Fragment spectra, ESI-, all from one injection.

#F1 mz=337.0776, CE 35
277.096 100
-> Best ion formula, uncertain: C12H17O11-. A better scan would help confirm this. Some main peaks are unassigned, so the spectrum may be mixed. Retention 14.2 min.

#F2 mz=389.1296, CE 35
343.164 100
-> Best ion formula, uncertain: C13H25O13-. This ion alone may not settle the call. Some main peaks are unassigned, so the spectrum may be mixed. Retention 12.4 min.

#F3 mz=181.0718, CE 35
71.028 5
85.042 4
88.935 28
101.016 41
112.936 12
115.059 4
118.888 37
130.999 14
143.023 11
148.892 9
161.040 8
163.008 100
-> Best ion formula, uncertain: C6H13O6-. Some main peaks are unassigned, so the spectrum may be mixed. Retention 12.3 min.

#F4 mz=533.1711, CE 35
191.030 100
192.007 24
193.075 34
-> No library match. Candidate ion formulas, none certain: C24H29N4O8S- (score 0.08, explains 86%). Retention 13.6 min.

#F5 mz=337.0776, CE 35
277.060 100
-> Best ion formula, uncertain: C12H17O11-. Some main peaks are unassigned, so the spectrum may be mixed. Retention 14.1 min.

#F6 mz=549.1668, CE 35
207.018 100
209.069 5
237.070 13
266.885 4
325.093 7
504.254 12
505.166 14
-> Best ion formula, uncertain: C19H33O18-. A better scan would help confirm this. Some main peaks are unassigned, so the spectrum may be mixed. Retention 12.9 min.

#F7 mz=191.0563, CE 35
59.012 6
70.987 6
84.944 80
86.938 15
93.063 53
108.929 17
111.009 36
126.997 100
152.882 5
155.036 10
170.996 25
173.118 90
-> Best ion formula, uncertain: C7H11O6-. A better scan would help confirm this. Some main peaks are unassigned, so the spectrum may be mixed. Retention 13.4 min.

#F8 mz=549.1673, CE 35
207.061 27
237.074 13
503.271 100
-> Best ion formula, uncertain: C19H33O18-. A better scan would help confirm this. Some main peaks are unassigned, so the spectrum may be mixed. Retention 12.8 min.

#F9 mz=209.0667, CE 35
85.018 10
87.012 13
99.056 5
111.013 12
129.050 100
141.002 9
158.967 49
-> Best ion formula, uncertain: C7H13O7-. A better scan would help confirm this. Some main peaks are unassigned, so the spectrum may be mixed. Retention 13.9 min.

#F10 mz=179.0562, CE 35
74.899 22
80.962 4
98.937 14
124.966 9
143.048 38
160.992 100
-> Best ion formula, uncertain: C6H11O6-. Some main peaks are unassigned, so the spectrum may be mixed. Retention 13.7 min.

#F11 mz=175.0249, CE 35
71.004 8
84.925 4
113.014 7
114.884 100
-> Best ion formula, uncertain: C6H7O6-. A better scan would help confirm this. Some main peaks are unassigned, so the spectrum may be mixed. Retention 14.1 min.

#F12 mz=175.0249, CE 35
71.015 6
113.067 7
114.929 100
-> Best ion formula, uncertain: C6H7O6-. A better scan would help confirm this. Some main peaks are unassigned, so the spectrum may be mixed. Retention 14.2 min.

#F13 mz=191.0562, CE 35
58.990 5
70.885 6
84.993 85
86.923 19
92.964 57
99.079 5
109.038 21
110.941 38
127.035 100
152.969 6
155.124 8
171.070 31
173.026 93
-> C7H11O6-; most likely C7H12O6 as [M-H]-. No structure assigned. Some main peaks are unassigned, so the spectrum may be mixed. Retention 13.4 min.

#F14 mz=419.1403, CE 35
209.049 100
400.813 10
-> Best ion formula, uncertain: C27H19N2O3-. Retention 14.0 min.
Fragment ions: 209.049 = C13H7NO2-•

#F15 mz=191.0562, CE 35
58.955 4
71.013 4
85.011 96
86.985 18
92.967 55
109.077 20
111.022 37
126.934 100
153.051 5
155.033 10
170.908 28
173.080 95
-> The ion is C7H11O6-. A better scan would help confirm this. Some main peaks are unassigned, so the spectrum may be mixed. Retention 13.9 min.

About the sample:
Listed for the study as a whole: Petroselinum crispum, blank sample
Acquired on: LTQ-FT (Thermo Fisher Scientific)
Sample: cultivar: Paramount; treatment: greenhouse grown, 15N labeled; organism: Petroselinum crispum; tissue: shoot
Project: LC-MS analysis of parsley
